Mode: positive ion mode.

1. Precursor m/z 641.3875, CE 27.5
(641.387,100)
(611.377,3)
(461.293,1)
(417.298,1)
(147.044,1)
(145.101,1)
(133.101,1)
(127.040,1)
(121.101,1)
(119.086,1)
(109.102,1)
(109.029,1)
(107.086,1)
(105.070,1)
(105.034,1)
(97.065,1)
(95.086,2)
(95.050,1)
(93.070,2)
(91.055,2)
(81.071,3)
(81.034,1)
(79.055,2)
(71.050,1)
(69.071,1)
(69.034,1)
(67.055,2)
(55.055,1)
Precursor loses CH2O to 611.377. Fragments with one fitting formula: 145.101 C11H13+, 133.101 C10H13+, 127.040 C6H7O3+, 121.101 C9H13+, 119.086 C9H11+, 109.102 C8H13+, 109.029 C6H5O2+, 107.086 C8H11+, 105.070 C8H9+, 97.065 C6H9O+, 95.086 C7H11+, 95.050 C6H7O+, 93.070 C7H9+, 91.055 C7H7+, 81.071 C6H9+, 81.034 C5H5O+, 79.055 C6H7+, 71.050 C4H7O+, 69.071 C5H9+, 69.034 C4H5O+, 67.055 C5H7+, 55.055 C4H7+. Often a marker: 91.055 (benzyl or tropylium); isomers are possible. Ranked ion formulas (unconfirmed): C32H58NaO11+, score 0.09.

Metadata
Study organism: Salix chienii
Mass spectrometer: Q Exactive
Study: Reference metabolome of Salix chienii, several tissues, redundant spectra removed
